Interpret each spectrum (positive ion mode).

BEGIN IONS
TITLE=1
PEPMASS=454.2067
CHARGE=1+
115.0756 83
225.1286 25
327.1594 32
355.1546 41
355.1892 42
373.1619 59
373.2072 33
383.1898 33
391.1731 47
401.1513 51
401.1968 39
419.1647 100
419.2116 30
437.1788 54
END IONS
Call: Likely formula C22H28O9 ([M+NH4]+, ion C22H32NO9+). This scan alone may not settle the call. (p = 0.93). Retention 6.1 min.
Peak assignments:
- 115.0756 = C6H11O2+
- 225.1286 = C16H17O+
- 327.1594 = C20H23O4+
- 355.1546 = C21H23O5+ loss of CH9NO4

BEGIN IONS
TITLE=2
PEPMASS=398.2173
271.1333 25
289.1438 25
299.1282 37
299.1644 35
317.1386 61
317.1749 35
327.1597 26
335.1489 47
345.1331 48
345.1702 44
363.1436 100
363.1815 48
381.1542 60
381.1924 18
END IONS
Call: Likely formula C20H28O7 ([M+NH4]+, ion C20H32NO7+). (p = 0.96). Retention 5.7 min.
Peak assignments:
- 271.1333 = C17H19O3+
- 289.1438 = C17H21O4+
- 299.1282 = C18H19O4+ loss of C2H13NO3
- 299.1644 = C19H23O3+ loss of CH9NO4
- 317.1386 = C18H21O5+ loss of C2H11NO2
- 317.1749 = C19H25O4+ loss of CH7NO3
- 327.1597 = C20H23O4+ loss of H9NO3
- 335.1489 = C18H23O6+ loss of C2H9NO
- 345.1702 = C20H25O5+ loss of 2 H2O + NH3
- 363.1815 = C20H27O6+ loss of H2O + NH3
- 381.1924 = C20H29O7+ loss of NH3

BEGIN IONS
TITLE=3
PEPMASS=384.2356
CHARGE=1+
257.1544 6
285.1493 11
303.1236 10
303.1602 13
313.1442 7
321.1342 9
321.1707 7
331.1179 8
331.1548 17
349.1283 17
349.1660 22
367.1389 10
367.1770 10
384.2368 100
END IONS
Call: Ion formula C18H35NNaO6+; adduct and structure open. Another ion of the same compound would help confirm this. Some main peaks are unassigned, so the spectrum may be mixed. Retention 5.4 min.

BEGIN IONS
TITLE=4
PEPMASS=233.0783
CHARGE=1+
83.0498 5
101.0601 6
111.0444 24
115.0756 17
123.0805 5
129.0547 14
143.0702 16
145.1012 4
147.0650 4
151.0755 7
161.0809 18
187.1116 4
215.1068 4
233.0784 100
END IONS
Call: Best ion formula, uncertain: C11H14NaO4+. (p = 0.54). Retention 5.7 min.
Peak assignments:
- 83.0498 = C5H7O+
- 101.0601 = C5H9O2+
- 111.0444 = C6H7O2+
- 115.0756 = C6H11O2+
- 123.0805 = C8H11O+
- 129.0547 = C6H9O3+
- 143.0702 = C7H11O3+ loss of C4H3NaO
- 147.0650 = C6H11O4+ loss of C5H3Na
- 151.0755 = C9H11O2+ loss of C2H3NaO2
- 161.0809 = C7H13O4+ loss of C4HNa
- 233.0784 = C11H14NaO4+ (precursor)

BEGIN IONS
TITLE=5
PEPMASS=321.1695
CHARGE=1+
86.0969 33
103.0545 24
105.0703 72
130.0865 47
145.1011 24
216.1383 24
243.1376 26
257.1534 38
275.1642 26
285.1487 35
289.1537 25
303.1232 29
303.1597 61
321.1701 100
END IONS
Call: Neutral losses: H2O to 303.1597, 2 H2O to 285.1487, CH2O2 to 275.1642, CH2O2 + H2O to 257.1534. By mass alone: 145.1011 C11H13+, 130.0865 C6H12NO2+, 105.0703 C8H9+, 103.0545 C8H7+, 86.0969 C5H12N+. Commonly read as 86.0969 (leucine or isoleucine immonium), though other structures fit. Retention 5.7 min.

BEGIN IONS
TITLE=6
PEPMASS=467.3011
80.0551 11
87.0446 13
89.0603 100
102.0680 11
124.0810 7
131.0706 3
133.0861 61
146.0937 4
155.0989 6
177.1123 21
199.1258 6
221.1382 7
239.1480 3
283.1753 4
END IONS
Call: Tentative formulas, best first: C26H43O7+ (66% of fragment height). By mass alone: 133.0861 C6H13O3+, 89.0603 C4H9O2+, 87.0446 C4H7O2+. Commonly read as 133.0861 (polyethylene glycol unit), 89.0603 (polyethylene glycol unit), though other structures fit. Retention 5.4 min.

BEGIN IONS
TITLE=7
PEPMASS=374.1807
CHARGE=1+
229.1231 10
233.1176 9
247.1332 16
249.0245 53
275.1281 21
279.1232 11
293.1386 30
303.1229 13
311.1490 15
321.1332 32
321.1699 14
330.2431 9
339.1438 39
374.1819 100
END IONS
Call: Likely formula C17H24O8 ([M+NH4]+, ion C17H28NO8+). (p = 0.79). Retention 5.3 min.
Peak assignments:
- 229.1231 = C15H17O2+
- 233.1176 = C14H17O3+
- 247.1332 = C15H19O3+
- 275.1281 = C16H19O4+ loss of CH9NO4
- 279.1232 = C15H19O5+ loss of C2H9NO3
- 293.1386 = C16H21O5+ loss of CH7NO3
- 303.1229 = C17H19O5+ loss of H9NO3
- 311.1490 = C16H23O6+ loss of CH5NO2
- 321.1332 = C17H21O6+ loss of 2 H2O + NH3
- 339.1438 = C17H23O7+ loss of H2O + NH3
- 374.1819 = C17H28NO8+ (precursor)

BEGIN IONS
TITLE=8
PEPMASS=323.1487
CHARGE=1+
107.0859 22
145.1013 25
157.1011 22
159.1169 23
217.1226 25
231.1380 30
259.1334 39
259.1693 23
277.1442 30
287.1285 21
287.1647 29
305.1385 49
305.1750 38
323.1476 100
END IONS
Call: Likely formula C17H22O6 ([M+H]+, ion C17H23O6+). (p = 0.90). Retention 5.9 min.
Peak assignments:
- 107.0859 = C8H11+
- 145.1013 = C11H13+
- 157.1011 = C12H13+
- 159.1169 = C12H15+
- 217.1226 = C14H17O2+
- 231.1380 = C15H19O2+ loss of C2H4O4
- 259.1334 = C16H19O3+ loss of CH2O2 + H2O
- 277.1442 = C16H21O4+ loss of CH2O2
- 287.1285 = C17H19O4+ loss of 2 H2O
- 305.1385 = C17H21O5+ loss of H2O
- 323.1476 = C17H23O6+ (precursor)

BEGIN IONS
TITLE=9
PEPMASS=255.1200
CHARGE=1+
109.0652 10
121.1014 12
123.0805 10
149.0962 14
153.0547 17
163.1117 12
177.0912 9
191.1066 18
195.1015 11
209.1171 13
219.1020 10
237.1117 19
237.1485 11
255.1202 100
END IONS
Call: Likely formula C11H20O5 ([M+Na]+, ion C11H20NaO5+). Another ion of the same compound would help confirm this. (p = 0.93). Retention 5.3 min.
Peak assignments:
- 109.0652 = C7H9O+
- 121.1014 = C9H13+
- 123.0805 = C8H11O+
- 149.0962 = C10H13O+
- 153.0547 = C8H9O3+
- 163.1117 = C11H15O+ loss of H5NaO4
- 177.0912 = C11H13O2+ loss of H7NaO3
- 195.1015 = C11H15O3+ loss of H5NaO2
- 255.1202 = C11H20NaO5+ (precursor)

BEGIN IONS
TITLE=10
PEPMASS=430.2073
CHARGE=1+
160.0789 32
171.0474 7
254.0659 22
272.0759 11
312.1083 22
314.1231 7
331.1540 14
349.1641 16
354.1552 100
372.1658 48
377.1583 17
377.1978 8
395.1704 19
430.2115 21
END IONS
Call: Ion formula C20H32NO9+; adduct and structure open. This scan alone may not settle the call. (p = 0.92). Retention 6.0 min.
Peak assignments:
- 254.0659 = C11H12NO6+
- 272.0759 = C11H14NO7+
- 312.1083 = C14H18NO7+
- 314.1231 = C14H20NO7+
- 331.1540 = C19H23O5+ loss of CH9NO4
- 349.1641 = C19H25O6+ loss of CH7NO3
- 354.1552 = C17H24NO7+ loss of C3H8O2
- 372.1658 = C17H26NO8+ loss of C3H6O
- 395.1704 = C20H27O8+ loss of H2O + NH3
- 430.2115 = C20H32NO9+ (precursor)

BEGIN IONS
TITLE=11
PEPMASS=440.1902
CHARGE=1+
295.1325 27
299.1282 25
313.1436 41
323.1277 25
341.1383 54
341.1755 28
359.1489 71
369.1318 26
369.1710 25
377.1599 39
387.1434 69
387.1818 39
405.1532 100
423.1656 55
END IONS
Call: Likely formula C21H26O9 ([M+NH4]+, ion C21H30NO9+). (p = 0.97). Retention 5.1 min.
Peak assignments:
- 295.1325 = C19H19O3+
- 299.1282 = C18H19O4+
- 313.1436 = C19H21O4+
- 323.1277 = C20H19O4+
- 341.1383 = C20H21O5+ loss of CH9NO4
- 359.1489 = C20H23O6+ loss of CH7NO3
- 377.1599 = C20H25O7+ loss of CH5NO2
- 387.1434 = C21H23O7+ loss of 2 H2O + NH3
- 423.1656 = C21H27O9+ loss of NH3

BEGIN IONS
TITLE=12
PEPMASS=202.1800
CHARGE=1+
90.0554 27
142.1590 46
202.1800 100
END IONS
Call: Likely formula C11H23NO2 ([M+H]+, ion C11H24NO2+). (p = 0.97). Retention 5.1 min.
Peak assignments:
- 90.0554 = C3H8NO2+
- 142.1590 = C9H20N+ loss of C2H4O2
- 202.1800 = C11H24NO2+ (precursor)

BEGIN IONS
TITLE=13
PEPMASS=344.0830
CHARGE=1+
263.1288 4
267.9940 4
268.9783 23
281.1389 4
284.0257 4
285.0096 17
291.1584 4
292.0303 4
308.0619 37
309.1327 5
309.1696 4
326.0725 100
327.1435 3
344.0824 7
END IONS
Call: Tentative formulas, best first: C11H22NO7S2+ (45% of fragment height); C14H19ClN3O3S+ (48% of fragment height). Neutral losses: H2O to 326.0725, 2 H2O to 308.0619, C3H9N to 285.0096. Retention 6.0 min.

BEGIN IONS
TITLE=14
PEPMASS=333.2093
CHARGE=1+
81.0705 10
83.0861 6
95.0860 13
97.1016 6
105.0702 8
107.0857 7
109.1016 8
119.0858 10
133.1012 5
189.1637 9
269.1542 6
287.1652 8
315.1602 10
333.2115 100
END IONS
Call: By mass alone: 133.1012 C10H13+, 119.0858 C9H11+, 109.1016 C8H13+, 107.0857 C8H11+, 105.0702 C8H9+, 97.1016 C7H13+, 95.0860 C7H11+. Retention 5.9 min.

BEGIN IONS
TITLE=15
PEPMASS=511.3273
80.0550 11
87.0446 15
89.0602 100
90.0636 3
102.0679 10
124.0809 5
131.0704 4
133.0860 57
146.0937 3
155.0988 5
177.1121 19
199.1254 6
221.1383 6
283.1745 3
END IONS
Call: Tentative formulas, best first: C28H47O8+ (71% of fragment height). By mass alone: 133.0860 C6H13O3+, 89.0602 C4H9O2+, 87.0446 C4H7O2+. Commonly read as 133.0860 (polyethylene glycol unit), 89.0602 (polyethylene glycol unit), though other structures fit. Retention 5.6 min.

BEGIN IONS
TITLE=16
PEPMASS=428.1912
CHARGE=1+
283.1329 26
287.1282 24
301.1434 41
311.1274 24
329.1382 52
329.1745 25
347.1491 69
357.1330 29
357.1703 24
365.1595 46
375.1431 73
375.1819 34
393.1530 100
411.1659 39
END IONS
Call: Likely formula C20H26O9 ([M+NH4]+, ion C20H30NO9+). (p = 0.99). Retention 5.3 min.
Peak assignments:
- 283.1329 = C18H19O3+
- 287.1282 = C17H19O4+
- 301.1434 = C18H21O4+
- 311.1274 = C19H19O4+
- 329.1382 = C19H21O5+ loss of CH9NO4
- 347.1491 = C19H23O6+ loss of CH7NO3
- 357.1330 = C20H21O6+ loss of H9NO3
- 365.1595 = C19H25O7+ loss of CH5NO2
- 411.1659 = C20H27O9+ loss of NH3

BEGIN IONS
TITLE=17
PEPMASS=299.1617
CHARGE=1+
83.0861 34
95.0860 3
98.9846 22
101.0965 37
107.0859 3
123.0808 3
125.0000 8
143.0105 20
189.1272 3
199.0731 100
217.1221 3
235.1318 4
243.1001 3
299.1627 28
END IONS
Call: Tentatively Bis(2-butoxyethyl) hydrogen phosphate, CCCCOCCOP(=O)(O)OCCOCCCC (C12H27O6P, [M+H]+). (p = 0.60). Retention 6.2 min.
Peak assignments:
- 83.0861 = C6H11+
- 98.9846 = H4O4P+
- 101.0965 = C6H13O+
- 125.0000 = C2H6O4P+
- 143.0105 = C2H8O5P+
- 199.0731 = C6H16O5P+
- 299.1627 = C12H28O6P+ (precursor)
Chance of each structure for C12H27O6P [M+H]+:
- Bis(2-butoxyethyl) hydrogen phosphate, CCCCOCCOP(=O)(O)OCCOCCCC 60%
- not listed 40%

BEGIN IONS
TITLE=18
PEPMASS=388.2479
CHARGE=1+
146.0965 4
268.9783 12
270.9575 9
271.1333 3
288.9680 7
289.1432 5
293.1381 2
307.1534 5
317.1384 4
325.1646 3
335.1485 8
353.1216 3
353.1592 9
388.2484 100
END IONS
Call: By mass alone: 146.0965 C10H12N+. Retention 5.2 min.

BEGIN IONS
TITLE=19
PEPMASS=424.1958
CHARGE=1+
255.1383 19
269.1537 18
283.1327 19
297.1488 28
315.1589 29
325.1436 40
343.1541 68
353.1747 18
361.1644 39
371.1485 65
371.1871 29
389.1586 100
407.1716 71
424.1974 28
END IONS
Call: Likely formula C21H26O8 ([M+NH4]+, ion C21H30NO8+). (p = 0.91). Retention 5.6 min.
Peak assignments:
- 255.1383 = C17H19O2+
- 269.1537 = C18H21O2+
- 283.1327 = C18H19O3+
- 297.1488 = C19H21O3+
- 315.1589 = C19H23O4+
- 325.1436 = C20H21O4+ loss of CH9NO4
- 343.1541 = C20H23O5+ loss of CH7NO3
- 361.1644 = C20H25O6+ loss of CH5NO2
- 371.1485 = C21H23O6+ loss of 2 H2O + NH3
- 407.1716 = C21H27O8+ loss of NH3
- 424.1974 = C21H30NO8+ (precursor)

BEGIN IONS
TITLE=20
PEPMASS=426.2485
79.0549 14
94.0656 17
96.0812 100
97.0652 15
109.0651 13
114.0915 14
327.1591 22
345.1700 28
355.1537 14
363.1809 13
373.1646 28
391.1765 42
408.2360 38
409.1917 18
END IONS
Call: Best ion formula, uncertain: C22H36NO7+. This spectrum alone may not be enough to confirm it. (p = 0.54). Retention 6.1 min.
Peak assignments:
- 79.0549 = C6H7+
- 97.0652 = C6H9O+
- 109.0651 = C7H9O+
- 327.1591 = C20H23O4+ loss of C2H13NO3
- 345.1700 = C20H25O5+ loss of C2H11NO2
- 363.1809 = C20H27O6+ loss of C2H9NO

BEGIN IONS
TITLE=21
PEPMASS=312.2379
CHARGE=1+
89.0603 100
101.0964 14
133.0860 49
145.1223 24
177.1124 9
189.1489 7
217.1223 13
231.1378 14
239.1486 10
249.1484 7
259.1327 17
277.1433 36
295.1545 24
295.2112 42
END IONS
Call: Tentatively 2-[2-[2-[2-(2-butoxyethoxy)ethoxy]ethoxy]ethoxy]ethanol, CCCCOCCOCCOCCOCCOCCO (C14H30O6, [M+NH4]+). Likely class: Organooxygen compounds. (p = 0.62). Retention 5.9 min.
Peak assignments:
- 89.0603 = C4H9O2+
- 101.0964 = C6H13O+
- 133.0860 = C6H13O3+
- 145.1223 = C8H17O2+
- 239.1486 = C10H23O6+ loss of C4H11N
- 295.2112 = C14H31O6+ loss of NH3
Chance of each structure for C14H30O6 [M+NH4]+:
- 2-[2-[2-[2-(2-butoxyethoxy)ethoxy]ethoxy]ethoxy]ethanol, CCCCOCCOCCOCCOCCOCCO 62%
- not listed 38%

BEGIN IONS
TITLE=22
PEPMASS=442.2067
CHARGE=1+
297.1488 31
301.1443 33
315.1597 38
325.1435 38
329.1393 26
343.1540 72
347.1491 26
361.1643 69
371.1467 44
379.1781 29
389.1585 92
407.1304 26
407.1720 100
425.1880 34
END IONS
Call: Likely formula C21H28O9 ([M+NH4]+, ion C21H32NO9+). (p = 0.96). Retention 5.6 min.
Peak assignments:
- 297.1488 = C19H21O3+
- 301.1443 = C18H21O4+
- 315.1597 = C19H23O4+
- 325.1435 = C20H21O4+
- 329.1393 = C19H21O5+
- 343.1540 = C20H23O5+ loss of CH9NO4
- 347.1491 = C19H23O6+ loss of C2H9NO3
- 361.1643 = C20H25O6+ loss of CH7NO3

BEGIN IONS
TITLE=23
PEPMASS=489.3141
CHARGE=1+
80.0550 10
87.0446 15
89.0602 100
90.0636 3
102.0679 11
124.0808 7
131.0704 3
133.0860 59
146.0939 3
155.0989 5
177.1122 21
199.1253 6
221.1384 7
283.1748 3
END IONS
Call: By mass alone: 133.0860 C6H13O3+, 89.0602 C4H9O2+, 87.0446 C4H7O2+. Commonly read as 133.0860 (polyethylene glycol unit), 89.0602 (polyethylene glycol unit), though other structures fit. Retention 5.5 min.

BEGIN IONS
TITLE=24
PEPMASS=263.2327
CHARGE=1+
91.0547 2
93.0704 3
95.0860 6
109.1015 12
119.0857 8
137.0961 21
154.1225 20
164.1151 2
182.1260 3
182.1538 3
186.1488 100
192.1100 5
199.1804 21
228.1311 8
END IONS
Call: Tentative formulas, best first: C13H31N2O3+ (61% of fragment height). Retention 5.8 min.

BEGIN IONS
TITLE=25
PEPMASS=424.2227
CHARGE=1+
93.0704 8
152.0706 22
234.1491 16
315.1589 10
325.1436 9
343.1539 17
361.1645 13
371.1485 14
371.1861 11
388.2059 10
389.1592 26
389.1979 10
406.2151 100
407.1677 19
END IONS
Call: By mass alone: 152.0706 C8H10NO2+, 93.0704 C7H9+. Retention 6.2 min.

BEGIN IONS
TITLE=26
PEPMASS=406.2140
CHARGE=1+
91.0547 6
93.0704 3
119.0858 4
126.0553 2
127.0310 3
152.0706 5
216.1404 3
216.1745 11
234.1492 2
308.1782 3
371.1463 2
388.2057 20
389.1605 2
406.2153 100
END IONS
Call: Best ion formula, uncertain: C23H33ClNO3+. (p = 0.82). Retention 5.4 min.
Peak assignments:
- 91.0547 = C7H7+
- 93.0704 = C7H9+
- 119.0858 = C9H11+
- 126.0553 = C6H8NO2+
- 127.0310 = C7H8Cl+
- 152.0706 = C8H10NO2+
- 216.1745 = C15H22N+
- 234.1492 = C14H20NO2+
- 308.1782 = C18H27ClNO+ loss of C5H6O2
- 406.2153 = C23H33ClNO3+ (precursor)

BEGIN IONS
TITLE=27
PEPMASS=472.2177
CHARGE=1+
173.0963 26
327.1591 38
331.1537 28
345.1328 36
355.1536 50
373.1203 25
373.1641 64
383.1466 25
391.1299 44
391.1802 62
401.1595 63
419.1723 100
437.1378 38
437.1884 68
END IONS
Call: Likely formula C22H30O10 ([M+NH4]+, ion C22H34NO10+). (p = 0.89). Retention 5.1 min.
Peak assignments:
- 173.0963 = C12H13O+
- 327.1591 = C20H23O4+
- 331.1537 = C19H23O5+
- 345.1328 = C19H21O6+
- 355.1536 = C21H23O5+
- 373.1641 = C21H25O6+ loss of CH9NO4
- 401.1595 = C22H25O7+ loss of H9NO3

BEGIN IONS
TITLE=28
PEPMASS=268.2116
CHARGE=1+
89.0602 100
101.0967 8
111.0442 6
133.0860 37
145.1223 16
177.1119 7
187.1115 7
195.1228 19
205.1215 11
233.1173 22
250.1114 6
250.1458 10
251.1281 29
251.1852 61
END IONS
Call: Tentatively Tetraethyleneglycol monobutyl ether, CCCCOCCOCCOCCOCCO (C12H26O5, [M+NH4]+). (p = 0.67). Retention 5.7 min.
Peak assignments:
- 89.0602 = C4H9O2+
- 101.0967 = C6H13O+
- 111.0442 = C6H7O2+
- 133.0860 = C6H13O3+
- 145.1223 = C8H17O2+
- 195.1228 = C8H19O5+ loss of C4H11N
- 251.1852 = C12H27O5+ loss of NH3
Chance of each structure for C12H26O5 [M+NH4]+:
- Tetraethyleneglycol monobutyl ether, CCCCOCCOCCOCCOCCO 67%
- not listed 33%

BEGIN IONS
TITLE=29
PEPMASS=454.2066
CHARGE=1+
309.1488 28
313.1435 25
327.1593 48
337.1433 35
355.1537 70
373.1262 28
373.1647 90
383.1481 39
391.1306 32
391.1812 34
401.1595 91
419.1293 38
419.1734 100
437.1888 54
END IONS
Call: Likely formula C22H28O9 ([M+NH4]+, ion C22H32NO9+). (p = 0.93). Retention 5.2 min.
Peak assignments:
- 309.1488 = C20H21O3+
- 313.1435 = C19H21O4+
- 327.1593 = C20H23O4+
- 337.1433 = C21H21O4+
- 355.1537 = C21H23O5+ loss of CH9NO4
- 373.1647 = C21H25O6+ loss of CH7NO3
- 401.1595 = C22H25O7+ loss of 2 H2O + NH3

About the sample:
Source given for the study: environmental samples
Instrument: Q Exactive
Preparation in this study: Seawater (400 mL) solid phase extraction on PPL cartridges, eluted with 100% methanol; reverse phase C18 LC-MS/MS on Q Exactive.
Material: seawater dissolved organic matter
Method: C18 reverse phase, Q Exactive
Extract: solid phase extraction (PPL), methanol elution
Setting: reef
Depth (m): 10
Study: DOM samples from Aruba 2019
Repository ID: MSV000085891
